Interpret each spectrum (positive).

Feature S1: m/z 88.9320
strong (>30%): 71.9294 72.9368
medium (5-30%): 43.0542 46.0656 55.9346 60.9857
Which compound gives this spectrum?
Likely inorganic or metal-containing ion. Estimated probability 0.80.

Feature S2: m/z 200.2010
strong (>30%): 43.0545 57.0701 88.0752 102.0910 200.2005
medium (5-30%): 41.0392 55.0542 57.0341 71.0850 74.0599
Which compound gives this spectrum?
[M+H]+ of C12H25NO; a weak lead is Dodecanamide, CCCCCCCCCCCC(N)=O or something close to it. Estimated probability 0.61.
Assigned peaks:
- 200.2005 precursor
- 102.0910 C5H12NO+ (loss of C7H14)
- 88.0752 C4H10NO+
- 74.0599 C3H8NO+
- 71.0850 C5H11+
- 57.0701 C4H9+
- 57.0341 C3H5O+
- 55.0542 C4H7+
- 43.0545 C3H7+
- 41.0392 C3H5+
Structure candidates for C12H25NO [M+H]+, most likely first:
- Dodecanamide, CCCCCCCCCCCC(N)=O, p=0.61
- not listed, p=0.39

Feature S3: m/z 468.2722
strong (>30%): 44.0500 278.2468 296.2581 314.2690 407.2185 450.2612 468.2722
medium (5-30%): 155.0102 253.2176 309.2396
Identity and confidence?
Neutral losses: H2O to 450.2612. Tentative formulas, best first: C21H43NO8P+ (score 0.83, explains 77%); C26H39NNaO5+ (score 0.10, explains 81%). The first would be C21H42NO8P as [M+H]+. If C21H43NO8P+: main product ions: 450.2612 C21H41NO7P+, 407.2185 C19H36O7P+, 314.2690 C18H36NO3+, 296.2581 C18H34NO2+, 278.2468 C18H32NO+, 155.0102 C3H8O5P+, 44.0500 C2H6N+. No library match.

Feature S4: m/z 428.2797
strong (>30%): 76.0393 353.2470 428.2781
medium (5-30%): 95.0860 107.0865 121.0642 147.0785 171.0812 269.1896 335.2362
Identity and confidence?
C26H38NO4+; most likely C26H37NO4 as [M+H]+. No structure assigned. Estimated probability 0.82.
Assigned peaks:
- 428.2781 precursor
- 353.2470 C24H33O2+ (loss of C2H5NO2)
- 335.2362 C24H31O+ (loss of C2H7NO3)
- 269.1896 C19H25O+
- 171.0812 C12H11O+
- 121.0642 C8H9O+
- 95.0860 C7H11+
- 76.0393 C2H6NO2+
Structure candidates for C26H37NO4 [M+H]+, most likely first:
- CC(CCC(=O)NCC(=O)O)C1CCC2C3CCC4=CC(=O)C=CC4(C)C3CCC12C (in silico), p=0.16
- not listed, p=0.84

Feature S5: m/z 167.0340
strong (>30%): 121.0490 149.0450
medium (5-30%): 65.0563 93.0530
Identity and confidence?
Likely siloxane background ion. Estimated probability 0.95.

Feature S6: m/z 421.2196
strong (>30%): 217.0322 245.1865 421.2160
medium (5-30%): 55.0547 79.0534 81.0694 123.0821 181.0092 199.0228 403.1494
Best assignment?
[M+Na]+ of C21H34O7; a weak lead is CC(C)=CCCC(C)=CCCC(C)=CCOC1OC(C(=O)O)C(O)C(O)C1O or something close to it. Estimated probability 0.52.
Assigned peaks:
- 421.2160 precursor
- 245.1865 C15H26NaO+
- 217.0322 C6H10NaO7+
- 199.0228 C8H7O6+
- 81.0694 C6H9+
- 79.0534 C6H7+
- 55.0547 C4H7+
Structure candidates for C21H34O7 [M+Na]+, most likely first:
- CC(C)=CCCC(C)=CCCC(C)=CCOC1OC(C(=O)O)C(O)C(O)C1O, p=0.52
- not listed, p=0.48

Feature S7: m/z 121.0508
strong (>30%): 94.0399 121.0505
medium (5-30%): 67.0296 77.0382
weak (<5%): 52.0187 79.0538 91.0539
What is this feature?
[M+H]+ of C5H4N4, probably Purine, c1ncc2nc[nH]c2n1. Estimated probability 0.84.
Assigned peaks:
- 121.0505 precursor
- 94.0399 C4H4N3+ (loss of HCN)
- 67.0296 C3H3N2+ (loss of C2H2N2)
- 52.0187 C3H2N+ (loss of C2H3N3)
Structure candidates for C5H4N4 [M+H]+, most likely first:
- Purine, c1ncc2nc[nH]c2n1, p=0.84
- not listed, p=0.16

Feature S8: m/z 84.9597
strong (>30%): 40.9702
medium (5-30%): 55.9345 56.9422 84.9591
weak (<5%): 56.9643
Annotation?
Likely inorganic or metal-containing ion. Estimated probability 0.80.

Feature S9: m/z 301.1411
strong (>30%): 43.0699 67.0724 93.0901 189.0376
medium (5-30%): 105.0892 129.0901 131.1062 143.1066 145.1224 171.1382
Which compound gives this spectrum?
Small ions: 171.1382 C10H19O2+, 145.1224 C8H17O2+, 143.1066 C8H15O2+. Formula: undetermined. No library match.

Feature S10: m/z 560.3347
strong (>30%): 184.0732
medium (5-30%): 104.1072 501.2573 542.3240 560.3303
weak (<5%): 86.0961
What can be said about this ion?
C28H51NO8P+; most likely C28H50NO8P as [M+H]+. No structure assigned. Likely class: Glycerophospholipids. Estimated probability 0.99.
Assigned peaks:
- 560.3303 precursor
- 542.3240 C28H49NO7P+ (loss of H2O)
- 184.0732 C5H15NO4P+
- 104.1072 C5H14NO+
- 86.0961 C5H12N+

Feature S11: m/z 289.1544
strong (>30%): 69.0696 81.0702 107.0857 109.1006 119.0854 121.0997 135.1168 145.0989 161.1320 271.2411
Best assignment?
Small ions: 161.1320 C12H17+, 135.1168 C10H15+, 119.0854 C9H11+, 109.1006 C8H13+, 107.0857 C8H11+, 81.0702 C6H9+, 69.0696 C5H9+. Tentative formulas, best first: C16H21N2O3+ (score 0.44, explains 76%). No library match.

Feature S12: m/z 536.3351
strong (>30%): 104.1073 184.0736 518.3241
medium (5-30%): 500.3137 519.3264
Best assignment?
C26H51NO8P+; most likely C26H50NO8P as [M+H]+. No structure assigned. Estimated probability 0.81.
Assigned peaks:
- 518.3241 C26H49NO7P+ (loss of H2O)
- 500.3137 C26H47NO6P+ (loss of 2 H2O)
- 184.0736 C5H15NO4P+
- 104.1073 C5H14NO+

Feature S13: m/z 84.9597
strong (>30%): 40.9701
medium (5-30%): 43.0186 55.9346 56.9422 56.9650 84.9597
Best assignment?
Likely inorganic or metal-containing ion. Estimated probability 0.80.

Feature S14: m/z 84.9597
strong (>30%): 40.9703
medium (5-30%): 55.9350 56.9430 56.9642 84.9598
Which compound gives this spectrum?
Likely inorganic or metal-containing ion. Estimated probability 0.80.

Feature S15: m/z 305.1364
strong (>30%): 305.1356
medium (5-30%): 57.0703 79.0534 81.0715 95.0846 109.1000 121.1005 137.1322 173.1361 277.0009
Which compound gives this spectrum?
Tentative composition C15H22NaO5+.

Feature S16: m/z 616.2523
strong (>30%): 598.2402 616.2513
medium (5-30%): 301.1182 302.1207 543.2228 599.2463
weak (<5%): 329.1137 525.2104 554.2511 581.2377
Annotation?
Neutral losses: H2O to 598.2402. Tentative formulas, best first: C33H37F3NO7+ (score 0.45, explains 97%). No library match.

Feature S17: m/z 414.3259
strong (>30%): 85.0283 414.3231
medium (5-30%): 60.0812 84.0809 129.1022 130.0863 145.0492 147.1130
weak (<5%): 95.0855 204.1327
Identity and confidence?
Small ions: 147.1130 C6H15N2O2+, 130.0863 C6H12NO2+, 129.1022 C6H13N2O+, 95.0855 C7H11+, 85.0283 C4H5O2+, 84.0809 C5H10N+, 60.0812 C3H10N+. Formula: undetermined. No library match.

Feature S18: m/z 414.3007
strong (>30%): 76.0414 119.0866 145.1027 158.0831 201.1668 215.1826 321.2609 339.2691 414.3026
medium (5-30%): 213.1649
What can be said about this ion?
Neutral losses: C2H5NO2 to 339.2691. Formula: undetermined. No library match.

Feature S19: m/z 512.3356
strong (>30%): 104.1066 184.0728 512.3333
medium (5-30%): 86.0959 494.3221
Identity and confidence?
A weak lead: LPC 16:0;O, C24H50NO8P, [M+H]+. Estimated probability 0.99.
Assigned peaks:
- 512.3333 precursor
- 494.3221 C24H49NO7P+ (loss of H2O)
- 184.0728 C5H15NO4P+
- 104.1066 C5H14NO+
- 86.0959 C5H12N+

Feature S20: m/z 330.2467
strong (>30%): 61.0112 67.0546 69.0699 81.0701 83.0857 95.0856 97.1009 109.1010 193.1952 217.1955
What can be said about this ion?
Small ions: 109.1010 C8H13+, 97.1009 C7H13+, 95.0856 C7H11+, 83.0857 C6H11+, 81.0701 C6H9+, 69.0699 C5H9+, 67.0546 C5H7+. Tentative formulas, best first: C18H36NO2S+ (score 0.47, explains 96%). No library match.

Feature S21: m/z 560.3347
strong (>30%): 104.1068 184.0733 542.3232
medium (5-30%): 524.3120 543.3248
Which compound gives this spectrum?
Likely the lipid LPC 20:4;O (C28H50NO8P, [M+H]+). Estimated probability 0.81.
Assigned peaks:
- 542.3232 C28H49NO7P+ (loss of H2O)
- 524.3120 C28H47NO6P+ (loss of 2 H2O)
- 184.0733 C5H15NO4P+
- 104.1068 C5H14NO+

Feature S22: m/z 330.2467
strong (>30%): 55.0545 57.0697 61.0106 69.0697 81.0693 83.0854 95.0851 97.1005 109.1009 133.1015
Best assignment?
Tentative formulas, best first: C18H36NO2S+ (score 0.52, explains 84%). The first would be C18H35NO2S as [M+H]+. If C18H36NO2S+: peaks explained: 133.1015 C10H13+, 109.1009 C8H13+, 97.1005 C7H13+, 95.0851 C7H11+, 83.0854 C6H11+, 81.0693 C6H9+, 69.0697 C5H9+, 61.0106 C2H5S+, 57.0697 C4H9+, 55.0545 C4H7+. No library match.

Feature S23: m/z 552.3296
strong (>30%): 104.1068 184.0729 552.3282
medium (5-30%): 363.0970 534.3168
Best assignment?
A weak lead: LPC 18:2;O2, C26H50NO9P, [M+H]+. Estimated probability 0.90.
Assigned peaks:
- 552.3282 precursor
- 534.3168 C26H49NO8P+ (loss of H2O)
- 184.0729 C5H15NO4P+
- 104.1068 C5H14NO+

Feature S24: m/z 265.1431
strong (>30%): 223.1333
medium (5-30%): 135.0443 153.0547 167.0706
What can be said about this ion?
C15H21O4+; most likely C15H20O4 as [M+H]+. No structure assigned. Estimated probability 0.71.
Assigned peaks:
- 223.1333 C13H19O3+ (loss of C2H2O)
- 167.0706 C9H11O3+ (loss of C6H10O)
- 153.0547 C8H9O3+
- 135.0443 C8H7O2+

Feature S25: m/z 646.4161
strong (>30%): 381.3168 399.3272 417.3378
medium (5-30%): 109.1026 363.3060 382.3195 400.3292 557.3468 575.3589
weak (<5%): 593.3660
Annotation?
Composition C33H60NO11+; not identified further.

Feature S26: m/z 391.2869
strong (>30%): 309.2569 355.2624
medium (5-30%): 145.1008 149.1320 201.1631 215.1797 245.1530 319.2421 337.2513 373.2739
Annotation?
Tentatively 12-Ketolithocholic acid, CC(CCC(=O)O)C1CCC2C3CCC4CC(O)CCC4(C)C3CC(=O)C12C (C24H38O4, [M+H]+). Estimated probability 0.58.
Assigned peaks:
- 373.2739 C24H37O3+ (loss of H2O)
- 355.2624 C24H35O2+ (loss of 2 H2O)
- 337.2513 C24H33O+ (loss of 3 H2O)
- 319.2421 C24H31+ (loss of H8O4)
- 309.2569 C23H33+ (loss of CH6O4)
- 245.1530 C16H21O2+
- 215.1797 C16H23+
- 201.1631 C15H21+
- 149.1320 C11H17+
- 145.1008 C11H13+
Structure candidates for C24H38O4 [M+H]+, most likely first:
- 12-Ketolithocholic acid, CC(CCC(=O)O)C1CCC2C3CCC4CC(O)CCC4(C)C3CC(=O)C12C, p=0.58
- CC(CCC(=O)O)C1CCC2C3CCC4CCCCC4(C)C3C(=O)C(O)C12C, p=0.07
- 3beta-Hydroxy-11-oxo-5beta-cholan-24-oic Acid, CC(CCC(=O)O)C1CCC2C3CCC4CC(O)CCC4(C)C3C(=O)CC12C, p=0.04
- 3a,7k-chenodeoxy-cholic-acid, CC(CCC(=O)O)C1CCC2C3C(=O)CC4CC(O)CCC4(C)C3CCC12C, p=0.04
- 7beta-Hydroxy-12-oxo-5beta-cholan-24-oic Acid, CC(CCC(=O)O)C1CCC2C3C(O)CC4CCCCC4(C)C3CC(=O)C12C, p=0.04
- not listed, p=0.23

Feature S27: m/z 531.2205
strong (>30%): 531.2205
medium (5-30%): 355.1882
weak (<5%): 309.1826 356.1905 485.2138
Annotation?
C26H36NaO10+; most likely C26H36O10 as [M+Na]+. No structure assigned. Estimated probability 0.90.
Assigned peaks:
- 531.2205 precursor
- 485.2138 C25H34NaO8+ (loss of CH2O2)
- 355.1882 C20H28NaO4+
- 309.1826 C19H26NaO2+

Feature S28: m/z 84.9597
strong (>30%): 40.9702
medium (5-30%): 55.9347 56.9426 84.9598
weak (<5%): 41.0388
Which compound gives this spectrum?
Likely inorganic or metal-containing ion. Estimated probability 0.80.

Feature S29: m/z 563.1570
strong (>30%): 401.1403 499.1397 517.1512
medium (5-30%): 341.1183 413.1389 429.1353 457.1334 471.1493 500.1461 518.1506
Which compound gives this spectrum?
Neutral losses: CH2O2 to 517.1512, CH2O2 + H2O to 499.1397. Formula: undetermined. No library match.

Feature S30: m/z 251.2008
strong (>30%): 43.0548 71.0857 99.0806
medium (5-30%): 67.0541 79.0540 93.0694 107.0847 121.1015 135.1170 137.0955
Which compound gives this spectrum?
C16H27O2+; most likely C16H26O2 as [M+H]+. No structure assigned. Estimated probability 0.74.
Assigned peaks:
- 137.0955 C9H13O+
- 135.1170 C10H15+
- 121.1015 C9H13+
- 107.0847 C8H11+
- 99.0806 C6H11O+
- 93.0694 C7H9+
- 79.0540 C6H7+
- 71.0857 C5H11+
- 67.0541 C5H7+
- 43.0548 C3H7+
Structure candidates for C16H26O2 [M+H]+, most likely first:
- hexadeca-7,9-diene-6,11-dione, CCCCCC(=O)C=CC=CC(=O)CCCCC, p=0.11
- (6,6-dimethyl-2-bicyclo[3.1.1]hept-2-enyl)methyl hexanoate, CCCCCC(=O)OCC1=CCC2CC1C2(C)C, p=0.07
- not listed, p=0.82

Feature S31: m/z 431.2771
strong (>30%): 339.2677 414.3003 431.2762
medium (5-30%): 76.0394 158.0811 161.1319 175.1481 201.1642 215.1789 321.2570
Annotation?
Small ions: 161.1319 C12H17+, 158.0811 C7H12NO3+, 76.0394 C2H6NO2+. Formula: undetermined. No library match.

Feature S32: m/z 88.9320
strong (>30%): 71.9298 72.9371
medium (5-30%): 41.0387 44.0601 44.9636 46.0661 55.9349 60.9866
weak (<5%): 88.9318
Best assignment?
Likely inorganic or metal-containing ion. Estimated probability 0.80.

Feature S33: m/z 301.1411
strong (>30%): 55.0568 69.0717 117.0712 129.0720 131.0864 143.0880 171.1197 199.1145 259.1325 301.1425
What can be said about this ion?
Formula: undetermined. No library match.

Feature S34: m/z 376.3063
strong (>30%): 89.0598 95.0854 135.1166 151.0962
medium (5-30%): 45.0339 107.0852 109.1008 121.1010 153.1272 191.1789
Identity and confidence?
C20H42NO5+; most likely C20H38O5 as [M+NH4]+. No structure assigned. Estimated probability 0.88.
Assigned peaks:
- 191.1789 C14H23+
- 153.1272 C10H17O+
- 151.0962 C6H15O4+
- 135.1166 C10H15+
- 121.1010 C9H13+
- 109.1008 C8H13+
- 107.0852 C8H11+
- 95.0854 C7H11+
- 45.0339 C2H5O+

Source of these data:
Sample origin: Homo sapiens
Acquired on: 6545 Q-TOF LC/MS
Dose: 30 uL injection
Study: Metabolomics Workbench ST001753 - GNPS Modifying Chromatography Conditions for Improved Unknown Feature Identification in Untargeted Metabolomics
